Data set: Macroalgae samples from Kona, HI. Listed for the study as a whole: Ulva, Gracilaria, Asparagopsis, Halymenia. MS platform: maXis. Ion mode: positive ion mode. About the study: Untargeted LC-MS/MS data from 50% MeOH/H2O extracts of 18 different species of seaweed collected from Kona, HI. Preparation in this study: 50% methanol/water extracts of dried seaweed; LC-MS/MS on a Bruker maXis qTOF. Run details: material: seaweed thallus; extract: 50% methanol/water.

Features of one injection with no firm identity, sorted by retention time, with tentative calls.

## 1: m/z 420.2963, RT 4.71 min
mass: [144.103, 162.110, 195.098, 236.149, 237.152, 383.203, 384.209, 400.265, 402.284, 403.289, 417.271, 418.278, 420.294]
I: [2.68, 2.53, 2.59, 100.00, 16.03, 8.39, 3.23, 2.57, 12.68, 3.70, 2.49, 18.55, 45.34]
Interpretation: Tentative formulas, best first: C21H42NO7+ 0.91. Top candidate: [M+H]+ of C21H41NO7. Precursor loses H2O to 402.284.

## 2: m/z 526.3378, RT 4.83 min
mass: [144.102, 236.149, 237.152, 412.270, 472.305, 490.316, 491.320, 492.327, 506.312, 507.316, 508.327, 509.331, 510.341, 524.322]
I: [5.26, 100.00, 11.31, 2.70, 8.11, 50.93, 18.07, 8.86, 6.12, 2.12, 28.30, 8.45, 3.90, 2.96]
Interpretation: Tentatively the lipid LDGTS 18:4;O2 (C28H47NO8, [M+H]+). Confidence 0.58.
Assigned peaks: 508.327: C28H46NO7+ loss of H2O; 490.316: C28H44NO6+ loss of 2 H2O; 472.305: C28H42NO5+ loss of 3 H2O; 144.102: C7H14NO2+

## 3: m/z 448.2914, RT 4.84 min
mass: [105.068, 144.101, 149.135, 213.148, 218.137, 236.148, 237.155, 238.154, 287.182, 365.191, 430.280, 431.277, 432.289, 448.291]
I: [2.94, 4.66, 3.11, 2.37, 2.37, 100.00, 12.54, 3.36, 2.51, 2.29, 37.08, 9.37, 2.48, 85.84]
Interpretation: Precursor loses H2O to 430.280.

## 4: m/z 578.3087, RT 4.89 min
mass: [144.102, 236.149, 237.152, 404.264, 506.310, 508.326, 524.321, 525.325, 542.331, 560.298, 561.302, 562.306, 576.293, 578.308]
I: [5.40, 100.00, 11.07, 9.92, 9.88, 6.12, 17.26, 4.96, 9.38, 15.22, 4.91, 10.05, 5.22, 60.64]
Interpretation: Precursor loses H2O to 560.298. Small ions: 144.102 C7H14NO2+.

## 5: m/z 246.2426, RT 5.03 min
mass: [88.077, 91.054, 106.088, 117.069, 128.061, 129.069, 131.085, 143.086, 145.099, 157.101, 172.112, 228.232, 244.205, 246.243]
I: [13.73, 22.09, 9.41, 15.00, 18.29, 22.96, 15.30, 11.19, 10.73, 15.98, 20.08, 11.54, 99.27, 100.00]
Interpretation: Tentative composition C14H32NO2+.

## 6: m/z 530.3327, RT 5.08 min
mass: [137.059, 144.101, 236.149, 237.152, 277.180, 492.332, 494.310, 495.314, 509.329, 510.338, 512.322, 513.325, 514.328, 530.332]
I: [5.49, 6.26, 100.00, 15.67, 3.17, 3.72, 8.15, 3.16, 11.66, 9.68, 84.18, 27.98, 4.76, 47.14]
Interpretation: Tentative formulas, best first: C27H48NO9+ 0.85. Top candidate: [M+H]+ of C27H47NO9. Assuming C27H48NO9+: main product ions: 512.322 C27H46NO8+, 494.310 C27H44NO7+, 144.101 C7H14NO2+, 137.059 C8H9O2+. Precursor loses H2O to 512.322.

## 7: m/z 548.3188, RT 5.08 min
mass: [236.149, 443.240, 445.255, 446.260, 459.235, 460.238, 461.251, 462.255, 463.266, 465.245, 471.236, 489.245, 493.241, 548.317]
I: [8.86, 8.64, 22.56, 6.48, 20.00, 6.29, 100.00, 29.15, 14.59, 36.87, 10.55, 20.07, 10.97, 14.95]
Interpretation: Tentative composition C28H47NNaO8+. Confidence 0.53.
Assigned peaks: 548.317: C28H47NNaO8+ (precursor); 489.245: C25H38NaO8+ loss of C3H9N; 465.245: C23H38NaO8+ loss of C5H9N; 463.266: C24H40NaO7+ loss of C4H7NO; 459.235: C24H36NaO7+ loss of C4H11NO; 445.255: C24H38NaO6+; 443.240: C24H36NaO6+

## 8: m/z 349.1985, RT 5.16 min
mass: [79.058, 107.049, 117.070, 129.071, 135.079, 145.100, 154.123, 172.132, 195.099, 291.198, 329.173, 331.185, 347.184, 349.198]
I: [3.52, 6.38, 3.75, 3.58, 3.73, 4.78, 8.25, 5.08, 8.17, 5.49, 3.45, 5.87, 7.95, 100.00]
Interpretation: Tentative composition C18H30NaO5+. This spectrum alone may not be enough to confirm it. Confidence 0.53.
Assigned peaks: 349.198: C18H30NaO5+ (precursor); 195.099: C9H16NaO3+; 135.079: C9H11O+; 117.070: C9H9+; 107.049: C7H7O+

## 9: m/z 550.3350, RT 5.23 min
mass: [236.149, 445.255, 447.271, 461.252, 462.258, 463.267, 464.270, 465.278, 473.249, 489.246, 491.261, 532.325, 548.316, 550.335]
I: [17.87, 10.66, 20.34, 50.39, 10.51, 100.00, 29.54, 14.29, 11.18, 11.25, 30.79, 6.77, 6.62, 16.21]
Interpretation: Ion C28H49NNaO8+, likely [M+Na]+ of C28H49NO8; structure open. This ion alone may not settle the call. Confidence 0.78.
Assigned peaks: 550.335: C28H49NNaO8+ (precursor); 532.325: C28H47NNaO7+ loss of H2O; 491.261: C25H40NaO8+ loss of C3H9N; 461.252: C24H38NaO7+ loss of C4H11NO; 447.271: C24H40NaO6+; 445.255: C24H38NaO6+

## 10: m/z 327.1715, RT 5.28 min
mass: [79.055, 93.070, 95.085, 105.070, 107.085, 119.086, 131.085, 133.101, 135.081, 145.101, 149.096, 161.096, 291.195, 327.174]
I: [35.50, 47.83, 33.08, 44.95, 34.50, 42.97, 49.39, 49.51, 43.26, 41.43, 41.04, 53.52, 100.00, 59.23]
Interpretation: Precursor loses HCl to 291.195. Small ions: 145.101 C11H13+, 133.101 C10H13+, 131.085 C10H11+, 119.086 C9H11+, 107.085 C8H11+, 105.070 C8H9+, 95.085 C7H11+, 93.070 C7H9+, 79.055 C6H7+.

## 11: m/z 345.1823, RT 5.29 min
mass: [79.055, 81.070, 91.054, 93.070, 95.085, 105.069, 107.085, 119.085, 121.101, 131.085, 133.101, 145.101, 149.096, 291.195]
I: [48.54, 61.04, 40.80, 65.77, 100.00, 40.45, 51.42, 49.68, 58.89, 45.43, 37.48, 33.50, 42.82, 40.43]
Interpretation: Small ions: 145.101 C11H13+, 133.101 C10H13+, 131.085 C10H11+, 121.101 C9H13+, 119.085 C9H11+, 107.085 C8H11+, 105.069 C8H9+, 95.085 C7H11+, 93.070 C7H9+, 91.054 C7H7+, 81.070 C6H9+, 79.055 C6H7+.

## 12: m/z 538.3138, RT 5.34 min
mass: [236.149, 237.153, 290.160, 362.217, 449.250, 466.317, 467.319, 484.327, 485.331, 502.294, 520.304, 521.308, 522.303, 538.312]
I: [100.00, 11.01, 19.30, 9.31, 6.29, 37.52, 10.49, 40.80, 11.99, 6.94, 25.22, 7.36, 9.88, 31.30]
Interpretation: Precursor loses H2O to 520.304.

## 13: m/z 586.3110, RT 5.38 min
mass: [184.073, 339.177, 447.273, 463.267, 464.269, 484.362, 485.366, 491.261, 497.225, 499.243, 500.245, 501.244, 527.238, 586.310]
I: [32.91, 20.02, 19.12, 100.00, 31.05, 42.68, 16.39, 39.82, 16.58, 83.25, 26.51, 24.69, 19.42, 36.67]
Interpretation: Precursor loses C3H9N to 527.238.

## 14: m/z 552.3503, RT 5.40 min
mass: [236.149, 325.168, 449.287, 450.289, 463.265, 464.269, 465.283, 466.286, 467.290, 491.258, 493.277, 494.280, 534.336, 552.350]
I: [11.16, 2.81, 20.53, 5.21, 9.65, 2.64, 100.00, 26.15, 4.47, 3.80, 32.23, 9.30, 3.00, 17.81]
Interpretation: Ion C28H51NNaO8+, likely [M+Na]+ of C28H51NO8; structure open. This ion alone may not settle the call. Confidence 0.89.
Assigned peaks: 552.350: C28H51NNaO8+ (precursor); 493.277: C25H42NaO8+ loss of C3H9N; 463.265: C24H40NaO7+ loss of C4H11NO; 449.287: C24H42NaO6+

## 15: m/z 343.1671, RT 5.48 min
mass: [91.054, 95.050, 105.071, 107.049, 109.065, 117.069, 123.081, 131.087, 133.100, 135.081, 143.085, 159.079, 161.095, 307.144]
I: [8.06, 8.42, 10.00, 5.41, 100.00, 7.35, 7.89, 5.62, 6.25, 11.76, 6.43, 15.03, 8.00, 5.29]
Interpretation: Small ions: 143.085 C11H11+, 135.081 C9H11O+, 123.081 C8H11O+, 109.065 C7H9O+, 95.050 C6H7O+, 91.054 C7H7+.

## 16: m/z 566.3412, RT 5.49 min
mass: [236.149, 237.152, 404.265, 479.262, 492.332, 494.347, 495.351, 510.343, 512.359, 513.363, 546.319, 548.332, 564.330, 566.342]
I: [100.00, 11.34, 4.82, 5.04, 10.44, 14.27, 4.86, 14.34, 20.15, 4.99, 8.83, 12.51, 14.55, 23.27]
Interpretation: Tentative formulas, best first: C29H48N3O8+ 0.10. Precursor loses H2O to 548.332.

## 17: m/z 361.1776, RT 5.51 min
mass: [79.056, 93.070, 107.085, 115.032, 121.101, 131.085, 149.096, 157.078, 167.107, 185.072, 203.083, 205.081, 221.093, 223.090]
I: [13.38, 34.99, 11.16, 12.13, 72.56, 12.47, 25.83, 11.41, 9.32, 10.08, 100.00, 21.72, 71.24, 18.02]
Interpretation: Small ions: 167.107 C10H15O2+, 131.085 C10H11+, 121.101 C9H13+, 107.085 C8H11+, 93.070 C7H9+.

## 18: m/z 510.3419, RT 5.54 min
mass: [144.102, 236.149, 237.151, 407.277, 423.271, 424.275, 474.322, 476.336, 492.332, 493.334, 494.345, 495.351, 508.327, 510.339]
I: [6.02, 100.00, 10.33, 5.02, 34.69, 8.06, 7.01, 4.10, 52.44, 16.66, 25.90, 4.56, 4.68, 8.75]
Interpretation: Ion C28H48NO7+, likely [M+H]+ of C28H47NO7; structure open. Confidence 0.72.
Assigned peaks: 510.339: C28H48NO7+ (precursor); 492.332: C28H46NO6+ loss of H2O; 474.322: C28H44NO5+ loss of 2 H2O; 407.277: C24H39O5+; 144.102: C7H14NO2+

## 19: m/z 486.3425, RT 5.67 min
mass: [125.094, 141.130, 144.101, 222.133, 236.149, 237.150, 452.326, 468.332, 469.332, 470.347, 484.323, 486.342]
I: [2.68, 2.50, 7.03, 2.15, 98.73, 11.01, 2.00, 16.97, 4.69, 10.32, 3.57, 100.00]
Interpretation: Tentative composition C26H48NO7+. Confidence 0.55.
Assigned peaks: 486.342: C26H48NO7+ (precursor); 468.332: C26H46NO6+ loss of H2O; 144.101: C7H14NO2+

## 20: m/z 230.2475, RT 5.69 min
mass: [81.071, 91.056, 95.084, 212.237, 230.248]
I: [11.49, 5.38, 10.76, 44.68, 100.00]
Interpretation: Ion C14H32NO+, likely [M+H]+ of C14H31NO; structure open. Confidence 0.77.
Assigned peaks: 230.248: C14H32NO+ (precursor); 212.237: C14H30N+ loss of H2O
Candidates for C14H31NO [M+H]+, with the chance of each: 12-(dimethylamino)dodecan-6-ol, CCCCCC(O)CCCCCCN(C)C (12%); 14-aminotetradecan-1-ol, NCCCCCCCCCCCCCCO (8%); 1-(dimethylamino)-6,8,8-trimethylnonan-4-ol, CC(CC(O)CCCN(C)C)CC(C)(C)C (4%); none of these (76%)

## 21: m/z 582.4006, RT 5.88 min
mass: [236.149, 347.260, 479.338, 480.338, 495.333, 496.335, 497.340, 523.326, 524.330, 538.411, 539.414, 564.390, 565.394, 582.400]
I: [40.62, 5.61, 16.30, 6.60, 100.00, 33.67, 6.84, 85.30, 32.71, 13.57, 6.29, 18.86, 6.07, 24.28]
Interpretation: Precursor loses H2O to 564.390, CO2 to 538.411, C3H9N to 523.326.

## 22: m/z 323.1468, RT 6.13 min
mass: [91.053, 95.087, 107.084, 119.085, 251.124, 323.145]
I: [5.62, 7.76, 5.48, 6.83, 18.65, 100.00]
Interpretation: Tentative composition C15H24NaO6+. A better scan would help confirm this.

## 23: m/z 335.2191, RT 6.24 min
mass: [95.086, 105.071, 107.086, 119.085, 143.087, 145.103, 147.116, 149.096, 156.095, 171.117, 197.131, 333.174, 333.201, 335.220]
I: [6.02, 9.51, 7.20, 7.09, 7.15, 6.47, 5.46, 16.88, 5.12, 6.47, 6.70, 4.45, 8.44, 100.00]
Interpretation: Ion C18H32NaO4+, likely [M+Na]+ of C18H32O4; structure open.

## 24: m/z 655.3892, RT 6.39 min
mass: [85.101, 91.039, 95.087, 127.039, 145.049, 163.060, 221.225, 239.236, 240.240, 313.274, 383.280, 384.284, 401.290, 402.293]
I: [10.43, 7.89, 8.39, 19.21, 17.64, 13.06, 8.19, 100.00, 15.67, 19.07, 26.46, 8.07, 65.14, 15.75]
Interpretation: Tentative composition C31H59O14+.
Assigned peaks: 401.290: C22H41O6+; 383.280: C22H39O5+; 313.274: C19H37O3+; 239.236: C16H31O+; 163.060: C6H11O5+; 145.049: C6H9O4+; 127.039: C6H7O3+; 91.039: C3H7O3+; 85.101: C6H13+

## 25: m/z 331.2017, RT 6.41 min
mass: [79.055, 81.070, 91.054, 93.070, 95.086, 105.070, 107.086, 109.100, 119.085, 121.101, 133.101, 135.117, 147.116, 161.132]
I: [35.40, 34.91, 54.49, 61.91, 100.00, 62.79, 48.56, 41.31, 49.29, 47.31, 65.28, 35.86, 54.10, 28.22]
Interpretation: Small ions: 147.116 C11H15+, 135.117 C10H15+, 133.101 C10H13+, 121.101 C9H13+, 119.085 C9H11+, 109.100 C8H13+, 107.086 C8H11+, 105.070 C8H9+, 95.086 C7H11+, 93.070 C7H9+, 91.054 C7H7+, 81.070 C6H9+, 79.055 C6H7+.

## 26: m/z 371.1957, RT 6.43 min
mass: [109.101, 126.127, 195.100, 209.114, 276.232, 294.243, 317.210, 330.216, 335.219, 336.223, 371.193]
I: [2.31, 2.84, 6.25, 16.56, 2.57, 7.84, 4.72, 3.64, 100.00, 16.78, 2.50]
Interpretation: Ion C18H33ClNaO4+, likely [M+Na]+ of C18H33ClO4; structure open. A better scan would help confirm this. Confidence 0.81.
Assigned peaks: 371.193: C18H33ClNaO4+ (precursor); 335.219: C18H32NaO4+ loss of HCl; 209.114: C10H18NaO3+

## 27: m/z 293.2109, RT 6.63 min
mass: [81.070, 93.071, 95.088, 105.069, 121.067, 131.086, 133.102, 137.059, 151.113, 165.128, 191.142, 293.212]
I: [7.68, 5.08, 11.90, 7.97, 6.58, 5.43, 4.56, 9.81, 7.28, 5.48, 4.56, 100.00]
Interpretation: Tentative composition C18H29O3+. Confidence 0.73.
Assigned peaks: 293.212: C18H29O3+ (precursor); 191.142: C13H19O+; 165.128: C11H17O+; 151.113: C10H15O+; 137.059: C8H9O2+; 131.086: C10H11+; 105.069: C8H9+; 81.070: C6H9+
Candidates for C18H28O3 [M+H]+, with the chance of each: Mueggelone, CCC=CCC1OC1C=CC1CCCCCCCC(=O)O1 (17%); 17beta-Hydroxy-2-oxa-5alpha-androstan-3-one, CC12CCC3C(CCC4CC(=O)OCC43C)C1CCC2O (4%); none of these (79%)

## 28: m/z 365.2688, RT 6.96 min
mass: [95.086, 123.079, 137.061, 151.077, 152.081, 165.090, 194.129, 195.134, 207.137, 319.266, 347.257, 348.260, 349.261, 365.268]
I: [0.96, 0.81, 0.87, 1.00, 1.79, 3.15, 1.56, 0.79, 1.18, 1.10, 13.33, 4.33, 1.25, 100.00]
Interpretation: Ion C22H37O4+, likely [M+H]+ of C22H36O4; structure open. A better scan would help confirm this. Confidence 0.78.
Assigned peaks: 365.268: C22H37O4+ (precursor); 347.257: C22H35O3+ loss of H2O; 207.137: C13H19O2+; 165.090: C10H13O2+; 123.079: C8H11O+; 95.086: C7H11+

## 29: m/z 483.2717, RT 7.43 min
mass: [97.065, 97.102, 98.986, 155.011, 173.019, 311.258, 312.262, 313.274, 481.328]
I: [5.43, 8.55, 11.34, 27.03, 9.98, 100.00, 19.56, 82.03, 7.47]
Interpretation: Tentatively the lipid LPG 16:1 (C22H43O9P, [M+H]+). Confidence 0.56.
Assigned peaks: 313.274: C19H37O3+; 311.258: C19H35O3+; 155.011: C3H8O5P+; 97.065: C6H9O+
